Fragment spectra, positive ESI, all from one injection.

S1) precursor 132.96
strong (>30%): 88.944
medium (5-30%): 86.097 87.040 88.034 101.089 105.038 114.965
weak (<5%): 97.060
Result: Reads as inorganic or metal-containing ion. This scan alone may not settle the call. Confidence 0.78. Observed at 417 s.

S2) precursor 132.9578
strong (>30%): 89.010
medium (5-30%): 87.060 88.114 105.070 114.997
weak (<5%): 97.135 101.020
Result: Reads as inorganic or metal-containing ion. This scan alone may not settle the call. Confidence 0.65. Observed at 420 s.

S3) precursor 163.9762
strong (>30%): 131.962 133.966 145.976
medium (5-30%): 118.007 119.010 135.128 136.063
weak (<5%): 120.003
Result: Reads as inorganic or metal-containing ion. This scan alone may not settle the call. Confidence 0.78. Observed at 420 s.

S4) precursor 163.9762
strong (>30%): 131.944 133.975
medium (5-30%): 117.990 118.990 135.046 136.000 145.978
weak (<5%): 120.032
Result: Reads as inorganic or metal-containing ion. This scan alone may not settle the call. Confidence 0.78. Observed at 421 s.

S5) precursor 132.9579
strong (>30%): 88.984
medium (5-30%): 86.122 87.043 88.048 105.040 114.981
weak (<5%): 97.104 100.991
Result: Reads as inorganic or metal-containing ion. Confidence 0.80. Observed at 418 s.

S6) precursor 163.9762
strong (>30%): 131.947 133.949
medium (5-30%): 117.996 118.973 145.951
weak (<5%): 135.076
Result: Reads as inorganic or metal-containing ion. This scan alone may not settle the call. Confidence 0.78. Observed at 418 s.

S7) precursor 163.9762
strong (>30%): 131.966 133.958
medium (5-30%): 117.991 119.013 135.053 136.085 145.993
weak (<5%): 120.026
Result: Reads as inorganic or metal-containing ion. This scan alone may not settle the call. Confidence 0.78. Observed at 415 s.

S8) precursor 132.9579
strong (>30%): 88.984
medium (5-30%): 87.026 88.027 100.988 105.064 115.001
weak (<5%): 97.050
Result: Reads as inorganic or metal-containing ion. Confidence 0.80. Observed at 415 s.

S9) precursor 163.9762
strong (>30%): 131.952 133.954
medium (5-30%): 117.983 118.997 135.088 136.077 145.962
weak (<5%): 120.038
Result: Reads as inorganic or metal-containing ion. Confidence 0.80. Observed at 417 s.

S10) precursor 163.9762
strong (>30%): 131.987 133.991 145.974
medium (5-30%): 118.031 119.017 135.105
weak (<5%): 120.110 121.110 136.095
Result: Reads as inorganic or metal-containing ion. This scan alone may not settle the call. Confidence 0.78. Observed at 422 s.

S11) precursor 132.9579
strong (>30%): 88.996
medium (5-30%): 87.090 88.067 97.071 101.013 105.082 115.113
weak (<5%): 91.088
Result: Reads as inorganic or metal-containing ion. This scan alone may not settle the call. Confidence 0.68. Observed at 419 s.

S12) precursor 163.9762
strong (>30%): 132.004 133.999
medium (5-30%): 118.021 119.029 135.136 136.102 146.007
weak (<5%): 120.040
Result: Reads as inorganic or metal-containing ion. This scan alone may not settle the call. Confidence 0.78. Observed at 414 s.

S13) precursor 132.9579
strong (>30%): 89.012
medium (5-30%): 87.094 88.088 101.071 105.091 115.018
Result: Reads as inorganic or metal-containing ion. This scan alone may not settle the call. Confidence 0.64. Observed at 421 s.

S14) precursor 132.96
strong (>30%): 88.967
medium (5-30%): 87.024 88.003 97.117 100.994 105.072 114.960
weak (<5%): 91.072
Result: Reads as inorganic or metal-containing ion. This scan alone may not settle the call. Confidence 0.78. Observed at 416 s.

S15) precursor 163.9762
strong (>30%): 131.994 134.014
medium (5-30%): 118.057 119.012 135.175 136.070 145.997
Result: Reads as inorganic or metal-containing ion. This scan alone may not settle the call. Confidence 0.78. Observed at 419 s.

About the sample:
Species: Homo sapiens
MS platform: LTQ Orbitrap Velos (Thermo Scientific)
Study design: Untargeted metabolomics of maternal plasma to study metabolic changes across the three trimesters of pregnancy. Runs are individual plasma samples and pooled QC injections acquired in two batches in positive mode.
Material: maternal plasma
Dataset: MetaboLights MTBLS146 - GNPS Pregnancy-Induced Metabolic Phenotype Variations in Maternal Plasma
